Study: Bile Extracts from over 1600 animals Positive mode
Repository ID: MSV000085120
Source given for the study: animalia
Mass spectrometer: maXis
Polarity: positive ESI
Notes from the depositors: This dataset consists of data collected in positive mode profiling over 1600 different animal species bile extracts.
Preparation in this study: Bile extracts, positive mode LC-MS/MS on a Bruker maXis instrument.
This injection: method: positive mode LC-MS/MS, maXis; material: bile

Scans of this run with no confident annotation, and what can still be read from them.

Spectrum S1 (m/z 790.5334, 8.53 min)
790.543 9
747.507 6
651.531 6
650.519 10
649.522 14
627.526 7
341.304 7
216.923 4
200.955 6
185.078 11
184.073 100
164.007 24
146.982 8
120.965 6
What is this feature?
Ion formula C45H77NO8P+; adduct and structure open. Likely class: Glycerophospholipids. This scan alone may not settle the call.
Peaks: 790.543 C45H77NO8P+ (precursor) | 651.531 C43H71O4+ | 649.522 C43H69O4+ | 341.304 C21H41O3+ | 184.073 C5H15NO4P+

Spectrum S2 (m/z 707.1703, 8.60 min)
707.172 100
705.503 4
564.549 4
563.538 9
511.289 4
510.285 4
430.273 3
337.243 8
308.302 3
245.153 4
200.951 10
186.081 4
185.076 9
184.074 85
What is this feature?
Likely siloxane background ion. This scan alone may not settle the call.

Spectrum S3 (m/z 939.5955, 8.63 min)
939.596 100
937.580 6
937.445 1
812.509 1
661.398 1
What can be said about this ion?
Ion formula probably C51H88O13P+. This scan alone may not settle the call.

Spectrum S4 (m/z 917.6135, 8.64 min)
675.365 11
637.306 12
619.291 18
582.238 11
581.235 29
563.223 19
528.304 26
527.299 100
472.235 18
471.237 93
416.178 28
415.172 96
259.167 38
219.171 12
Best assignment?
[M+H]+ of C56H84O10, probably CC(C)(C)c1cc(CCC(=O)OCC(CO)(COC(=O)CCc2cc(C(C)(C)C)c(O)c(C(C)(C)C)c2)COC(=O)CCc2cc(C(C)(C)C)c(O)c(C(C)(C)C)c2)cc(C(C)(C)C)c1O.
Chance of each structure for C56H84O10 [M+H]+: CC(C)(C)c1cc(CCC(=O)OCC(CO)(COC(=O)CCc2cc(C(C)(C)C)c(O)c(C(C)(C)C)c2)COC(=O)CCc2cc(C(C)(C)C)c(O)c(C(C)(C)C)c2)cc(C(C)(C)C)c1O (0.70) | none of these (0.30)
Peaks: 619.291 C36H43O9+ | 581.235 C32H37O10+ | 563.223 C32H35O9+ | 527.299 C31H43O7+ | 471.237 C27H35O7+ | 415.172 C23H27O7+ | 259.167 C17H23O2+

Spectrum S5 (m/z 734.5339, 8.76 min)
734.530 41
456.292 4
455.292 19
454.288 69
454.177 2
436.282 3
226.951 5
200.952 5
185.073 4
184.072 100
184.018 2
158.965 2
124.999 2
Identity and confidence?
Ion formula probably C39H77NO9P+. This scan alone may not settle the call.
Chance of each structure for C39H77NO9P [M]+: C=COCCCCCCCCCCCCC(=O)OC(COC(=O)CCCCCCCCCCCCCCC)COP(=O)(O)OCC[N+](C)(C)C (0.10) | none of these (0.90)
Peaks: 734.530 C39H77NO9P+ (precursor) | 184.072 C5H15NO4P+

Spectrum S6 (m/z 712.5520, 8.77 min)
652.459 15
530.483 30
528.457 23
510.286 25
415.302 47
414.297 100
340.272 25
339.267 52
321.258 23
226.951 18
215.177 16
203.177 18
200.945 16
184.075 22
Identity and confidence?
[M+H]+ of C44H73NO6; a weak lead is CCCCCC=CCC=CCCCCCCCC(=O)OC1CCC2(C)C(CCC3C2CC(O)C2(C)C(C(C)CCC(=O)NCC(=O)O)CCC32)C1 or something close to it. Likely class: Steroids and steroid derivatives. This scan alone may not settle the call.
Chance of each structure for C44H73NO6 [M+H]+: CCCCCC=CCC=CCCCCCCCC(=O)OC1CCC2(C)C(CCC3C2CC(O)C2(C)C(C(C)CCC(=O)NCC(=O)O)CCC32)C1 (0.52) | none of these (0.48)
Peaks: 530.483 C39H62+• | 339.267 C24H35O+ | 321.258 C24H33+ | 184.075 C12H10NO+

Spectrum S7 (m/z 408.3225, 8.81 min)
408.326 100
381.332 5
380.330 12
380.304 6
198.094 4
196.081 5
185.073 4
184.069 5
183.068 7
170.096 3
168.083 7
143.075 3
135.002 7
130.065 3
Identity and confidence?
Ion formula probably C21H47NO4P+.

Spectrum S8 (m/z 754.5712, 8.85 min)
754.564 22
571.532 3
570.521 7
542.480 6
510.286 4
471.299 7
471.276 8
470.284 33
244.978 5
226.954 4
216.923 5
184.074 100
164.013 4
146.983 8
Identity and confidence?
Ion formula probably C43H81NO7P+.
Peaks: 754.564 C43H81NO7P+ (precursor) | 570.521 C38H68NO2+ | 184.074 C12H10NO+ | 146.983 C4H4O4P+

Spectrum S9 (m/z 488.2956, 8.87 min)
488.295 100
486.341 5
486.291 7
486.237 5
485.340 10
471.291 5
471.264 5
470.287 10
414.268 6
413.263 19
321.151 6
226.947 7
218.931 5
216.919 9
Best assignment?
[M+Na]+ of C26H43NO6; a weak lead is glycocholic acid, CC(CCC(=O)NCC(=O)O)C1CCC2C3C(O)CC4CC(O)CCC4(C)C3CC(O)C12C or something close to it.

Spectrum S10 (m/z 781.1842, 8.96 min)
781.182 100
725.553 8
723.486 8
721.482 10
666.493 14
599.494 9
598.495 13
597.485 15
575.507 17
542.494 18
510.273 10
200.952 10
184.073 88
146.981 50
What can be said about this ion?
Likely siloxane background ion. This scan alone may not settle the call.

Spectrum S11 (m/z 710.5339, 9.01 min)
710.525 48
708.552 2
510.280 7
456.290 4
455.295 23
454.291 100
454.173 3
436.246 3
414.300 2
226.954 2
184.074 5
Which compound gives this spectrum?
Likely formula C42H73NO6 ([M+Na]+, ion C42H73NNaO6+). Likely class: Steroids and steroid derivatives. This scan alone may not settle the call.
Chance of each structure for C42H73NO6 [M+Na]+: CCCCCCCCCCCCCCCC(=O)OC1CCC2(C)C(CCC3C2CC(O)C2(C)C(C(C)CCC(=O)NCC(=O)O)CCC32)C1 (0.32) | CCCCCCCCCCCCCCCC(=O)OC1CCC2(C)C(C1)CC(O)C1C2CCC2(C)C(C(C)CCC(=O)NCC(=O)O)CCC12 (in silico) (0.09) | CCCCCCCCCCCCCCCC(=O)OC1CC2CC(O)CCC2(C)C2CCC3(C)C(C(C)CCC(=O)NCC(=O)O)CCC3C12 (in silico) (0.03) | none of these (0.56)
Peaks: 710.525 C42H73NNaO6+ (precursor) | 454.291 C26H41NNaO4+ | 184.074 C12H10NO+

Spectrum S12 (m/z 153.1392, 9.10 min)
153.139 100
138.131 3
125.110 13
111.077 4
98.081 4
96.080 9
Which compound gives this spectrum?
Ion formula probably C9H17N2+. This scan alone may not settle the call.

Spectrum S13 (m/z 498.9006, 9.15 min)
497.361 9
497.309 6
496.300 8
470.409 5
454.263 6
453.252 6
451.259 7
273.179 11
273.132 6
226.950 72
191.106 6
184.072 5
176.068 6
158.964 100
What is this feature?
Likely inorganic or metal-containing ion.

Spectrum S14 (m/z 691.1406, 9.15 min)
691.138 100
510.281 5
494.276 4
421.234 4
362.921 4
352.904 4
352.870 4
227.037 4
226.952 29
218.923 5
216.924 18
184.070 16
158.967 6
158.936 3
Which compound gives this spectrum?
Likely inorganic or metal-containing ion. This scan alone may not settle the call.

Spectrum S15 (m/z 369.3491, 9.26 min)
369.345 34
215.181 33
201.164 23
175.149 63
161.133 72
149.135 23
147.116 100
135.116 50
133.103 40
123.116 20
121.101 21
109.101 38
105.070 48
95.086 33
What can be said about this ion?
[M+H-2H2O]+ of C27H48O2; a weak lead is 5beta-cholestane-3alpha,7alpha-diol, CC(C)CCCC(C)C1CCC2C3C(O)CC4CC(O)CCC4(C)C3CCC12C or something close to it. Likely class: Steroids and steroid derivatives.
Chance of each structure for C27H48O2 [M+H-2H2O]+: 5-beta-cholestan-3-beta,6-beta-diol, CC(C)CCCC(C)C1CCC2C3CC(O)C4CC(O)CCC4(C)C3CCC12C (0.13) | CC(C)CCCC(C)C1CCC2C3CCC4CC(O)CC(O)C4(C)C3CCC12C (0.06) | 5beta-cholestane-3alpha,7alpha-diol, CC(C)CCCC(C)C1CCC2C3C(O)CC4CC(O)CCC4(C)C3CCC12C (0.05) | 5alpha-Hydroxycholesterol, CC(C)CCCC(C)C1CCC2C3CCC4(O)CC(O)CCC4(C)C3CCC12C (0.05) | none of these (0.71)
Peaks: 201.164 C15H21+ | 161.133 C12H17+ | 147.116 C11H15+ | 135.116 C10H15+ | 123.116 C9H15+ | 121.101 C9H13+ | 109.101 C8H13+ | 105.070 C8H9+ | 95.086 C7H11+

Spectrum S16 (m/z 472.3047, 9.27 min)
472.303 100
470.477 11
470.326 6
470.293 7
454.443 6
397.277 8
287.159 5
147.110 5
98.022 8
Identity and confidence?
Ion formula probably C26H43NNaO5+. This scan alone may not settle the call.

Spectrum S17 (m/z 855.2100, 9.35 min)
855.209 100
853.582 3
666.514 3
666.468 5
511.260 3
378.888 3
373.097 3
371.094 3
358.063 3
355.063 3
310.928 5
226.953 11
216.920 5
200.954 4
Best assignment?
Ion formula probably C42H40NaO18+. This scan alone may not settle the call.

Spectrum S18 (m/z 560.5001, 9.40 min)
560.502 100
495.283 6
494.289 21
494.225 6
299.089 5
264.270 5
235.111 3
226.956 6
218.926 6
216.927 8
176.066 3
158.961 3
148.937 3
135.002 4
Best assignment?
Ion formula probably C36H66NO3+. This scan alone may not settle the call.

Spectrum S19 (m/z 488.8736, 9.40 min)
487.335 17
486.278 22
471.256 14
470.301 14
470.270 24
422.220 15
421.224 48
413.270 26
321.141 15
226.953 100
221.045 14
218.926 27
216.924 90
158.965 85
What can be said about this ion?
Likely inorganic or metal-containing ion.

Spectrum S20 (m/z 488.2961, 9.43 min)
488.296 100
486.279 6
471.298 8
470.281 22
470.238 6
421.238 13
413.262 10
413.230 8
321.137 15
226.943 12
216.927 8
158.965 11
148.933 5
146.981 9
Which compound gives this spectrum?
Ion formula probably C26H43NNaO6+.

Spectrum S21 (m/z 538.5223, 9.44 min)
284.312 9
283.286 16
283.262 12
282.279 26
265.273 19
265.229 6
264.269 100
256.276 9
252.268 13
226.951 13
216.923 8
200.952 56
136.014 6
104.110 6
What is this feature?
Probably Cer 34:1;O2, C34H67NO3, as [M+H]+.
Peaks: 283.262 C18H35O2+ | 282.279 C18H36NO+ | 264.269 C18H34N+ | 252.268 C17H34N+

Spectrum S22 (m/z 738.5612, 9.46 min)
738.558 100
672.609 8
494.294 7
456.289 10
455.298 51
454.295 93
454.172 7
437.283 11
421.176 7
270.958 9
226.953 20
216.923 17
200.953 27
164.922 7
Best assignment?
Ion formula C44H77NNaO6+; adduct and structure open. This scan alone may not settle the call.

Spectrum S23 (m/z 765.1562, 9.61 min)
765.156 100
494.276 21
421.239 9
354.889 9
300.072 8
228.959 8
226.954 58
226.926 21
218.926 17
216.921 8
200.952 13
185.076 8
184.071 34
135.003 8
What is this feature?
Likely siloxane background ion. This scan alone may not settle the call.

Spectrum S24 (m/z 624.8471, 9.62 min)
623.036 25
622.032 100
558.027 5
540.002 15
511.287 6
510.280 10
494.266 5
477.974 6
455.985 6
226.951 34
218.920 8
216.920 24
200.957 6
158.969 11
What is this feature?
Likely inorganic or metal-containing ion. This scan alone may not settle the call.

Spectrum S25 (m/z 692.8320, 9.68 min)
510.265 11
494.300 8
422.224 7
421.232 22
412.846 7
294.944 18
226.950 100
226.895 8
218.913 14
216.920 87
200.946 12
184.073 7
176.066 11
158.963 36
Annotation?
Likely inorganic or metal-containing ion. This scan alone may not settle the call.

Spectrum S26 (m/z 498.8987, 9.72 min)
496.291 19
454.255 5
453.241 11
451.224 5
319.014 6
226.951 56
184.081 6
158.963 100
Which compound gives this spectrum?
Likely inorganic or metal-containing ion.

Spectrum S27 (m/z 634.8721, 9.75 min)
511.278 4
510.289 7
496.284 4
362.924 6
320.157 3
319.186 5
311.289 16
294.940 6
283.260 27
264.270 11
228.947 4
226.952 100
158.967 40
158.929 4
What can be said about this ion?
Likely inorganic or metal-containing ion. This scan alone may not settle the call.

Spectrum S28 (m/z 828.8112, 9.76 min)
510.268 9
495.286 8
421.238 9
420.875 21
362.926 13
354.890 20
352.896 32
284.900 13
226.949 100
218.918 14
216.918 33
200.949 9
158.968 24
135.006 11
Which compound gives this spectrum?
Probably not a sample metabolite as such: salt cluster ion, C11H11O22ClNa13+. This scan alone may not settle the call.

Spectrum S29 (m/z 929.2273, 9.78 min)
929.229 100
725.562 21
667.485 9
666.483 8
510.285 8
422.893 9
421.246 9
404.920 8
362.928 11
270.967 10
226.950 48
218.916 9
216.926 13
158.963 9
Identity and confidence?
Likely siloxane background ion. This scan alone may not settle the call.
